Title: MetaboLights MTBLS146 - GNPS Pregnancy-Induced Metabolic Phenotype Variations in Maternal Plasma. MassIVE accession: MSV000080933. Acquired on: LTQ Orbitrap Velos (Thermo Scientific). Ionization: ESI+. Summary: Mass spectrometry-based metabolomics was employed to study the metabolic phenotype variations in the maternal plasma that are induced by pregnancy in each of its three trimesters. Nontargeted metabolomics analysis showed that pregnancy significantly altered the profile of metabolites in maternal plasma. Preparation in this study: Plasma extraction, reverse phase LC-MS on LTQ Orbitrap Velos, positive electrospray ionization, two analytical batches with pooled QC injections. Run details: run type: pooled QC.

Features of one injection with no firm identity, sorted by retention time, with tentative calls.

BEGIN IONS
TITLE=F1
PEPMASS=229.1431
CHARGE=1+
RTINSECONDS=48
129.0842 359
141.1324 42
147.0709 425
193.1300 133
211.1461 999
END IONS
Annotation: Best ion formula, uncertain: C12H21O4+. A better scan would help confirm this. Some main peaks are unassigned, so the spectrum may be mixed.

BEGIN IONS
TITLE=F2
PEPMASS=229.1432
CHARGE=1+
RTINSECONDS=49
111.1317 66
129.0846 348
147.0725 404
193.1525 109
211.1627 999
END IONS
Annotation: Best ion formula, uncertain: C12H21O4+. A better scan would help confirm this. Some main peaks are unassigned, so the spectrum may be mixed.

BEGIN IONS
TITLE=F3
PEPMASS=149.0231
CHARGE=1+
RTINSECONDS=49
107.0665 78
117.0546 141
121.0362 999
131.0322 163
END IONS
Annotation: Best ion formula, uncertain: C8H5O3+. A better scan would help confirm this. Some main peaks are unassigned, so the spectrum may be mixed.

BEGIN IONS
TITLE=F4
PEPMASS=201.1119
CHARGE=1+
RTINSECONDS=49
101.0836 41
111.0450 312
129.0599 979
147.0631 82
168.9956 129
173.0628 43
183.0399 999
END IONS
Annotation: Best ion formula, uncertain: C10H17O4+. A better scan would help confirm this. Some main peaks are unassigned, so the spectrum may be mixed.

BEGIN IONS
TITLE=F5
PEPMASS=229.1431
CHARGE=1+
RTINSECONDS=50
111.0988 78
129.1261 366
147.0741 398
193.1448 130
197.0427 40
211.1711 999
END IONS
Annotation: Best ion formula, uncertain: C12H21O4+. A better scan would help confirm this. Some main peaks are unassigned, so the spectrum may be mixed.

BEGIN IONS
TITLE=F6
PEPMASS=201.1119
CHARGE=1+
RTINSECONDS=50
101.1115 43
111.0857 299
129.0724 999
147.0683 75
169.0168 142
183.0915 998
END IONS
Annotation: Best ion formula, uncertain: C10H17O4+. A better scan would help confirm this. Some main peaks are unassigned, so the spectrum may be mixed.

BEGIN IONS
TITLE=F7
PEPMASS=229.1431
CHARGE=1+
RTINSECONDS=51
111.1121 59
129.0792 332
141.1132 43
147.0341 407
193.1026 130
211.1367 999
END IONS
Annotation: Best ion formula, uncertain: C12H21O4+. A better scan would help confirm this. Some main peaks are unassigned, so the spectrum may be mixed.

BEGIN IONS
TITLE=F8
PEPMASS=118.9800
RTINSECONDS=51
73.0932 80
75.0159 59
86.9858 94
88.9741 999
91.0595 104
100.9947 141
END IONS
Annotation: Likely inorganic or metal-containing ion. A better scan would help confirm this. Confidence 0.78.

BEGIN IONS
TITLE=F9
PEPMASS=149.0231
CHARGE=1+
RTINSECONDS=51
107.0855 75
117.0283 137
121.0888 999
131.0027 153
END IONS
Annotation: Best ion formula, uncertain: C8H5O3+. A better scan would help confirm this. Some main peaks are unassigned, so the spectrum may be mixed.

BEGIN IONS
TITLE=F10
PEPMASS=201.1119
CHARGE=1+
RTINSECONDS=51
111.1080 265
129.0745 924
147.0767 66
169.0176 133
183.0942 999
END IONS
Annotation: Best ion formula, uncertain: C10H17O4+. A better scan would help confirm this. Some main peaks are unassigned, so the spectrum may be mixed.

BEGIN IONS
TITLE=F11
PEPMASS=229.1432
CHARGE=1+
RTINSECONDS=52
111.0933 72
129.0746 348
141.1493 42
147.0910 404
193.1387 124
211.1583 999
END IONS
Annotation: Ion formula C12H21O4+; adduct and structure open. A better scan would help confirm this. Some main peaks are unassigned, so the spectrum may be mixed.

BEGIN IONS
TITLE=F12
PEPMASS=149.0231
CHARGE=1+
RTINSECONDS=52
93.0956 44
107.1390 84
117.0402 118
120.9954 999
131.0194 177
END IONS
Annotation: Best ion formula, uncertain: C8H5O3+. A better scan would help confirm this. Some main peaks are unassigned, so the spectrum may be mixed.

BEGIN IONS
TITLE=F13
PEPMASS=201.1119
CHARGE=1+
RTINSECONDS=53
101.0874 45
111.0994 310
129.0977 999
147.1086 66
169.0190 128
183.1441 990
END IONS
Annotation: Best ion formula, uncertain: C10H17O4+. A better scan would help confirm this. Some main peaks are unassigned, so the spectrum may be mixed.

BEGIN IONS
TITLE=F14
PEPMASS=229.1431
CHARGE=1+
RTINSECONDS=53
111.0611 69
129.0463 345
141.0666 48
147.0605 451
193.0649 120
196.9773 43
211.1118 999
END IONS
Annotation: Ion formula C12H21O4+; adduct and structure open. A better scan would help confirm this. Some main peaks are unassigned, so the spectrum may be mixed.

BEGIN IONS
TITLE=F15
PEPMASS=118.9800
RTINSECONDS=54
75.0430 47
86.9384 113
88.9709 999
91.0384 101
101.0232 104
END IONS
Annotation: Likely inorganic or metal-containing ion. A better scan would help confirm this. Confidence 0.78.

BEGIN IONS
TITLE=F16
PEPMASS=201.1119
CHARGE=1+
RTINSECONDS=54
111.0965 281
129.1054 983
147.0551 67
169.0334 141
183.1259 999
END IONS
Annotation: Best ion formula, uncertain: C10H17O4+. A better scan would help confirm this. Some main peaks are unassigned, so the spectrum may be mixed.

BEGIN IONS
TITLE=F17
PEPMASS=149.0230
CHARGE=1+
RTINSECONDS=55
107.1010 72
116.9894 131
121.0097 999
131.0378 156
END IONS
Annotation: Best ion formula, uncertain: C8H5O3+. A better scan would help confirm this. Some main peaks are unassigned, so the spectrum may be mixed.

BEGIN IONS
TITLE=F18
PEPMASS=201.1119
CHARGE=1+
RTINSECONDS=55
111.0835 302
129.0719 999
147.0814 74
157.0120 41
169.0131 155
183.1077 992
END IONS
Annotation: Best ion formula, uncertain: C10H17O4+. A better scan would help confirm this. Some main peaks are unassigned, so the spectrum may be mixed.

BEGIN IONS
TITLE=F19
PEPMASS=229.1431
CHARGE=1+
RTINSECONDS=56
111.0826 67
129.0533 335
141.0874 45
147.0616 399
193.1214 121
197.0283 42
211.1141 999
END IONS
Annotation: Ion formula C12H21O4+; adduct and structure open. A better scan would help confirm this. Some main peaks are unassigned, so the spectrum may be mixed.
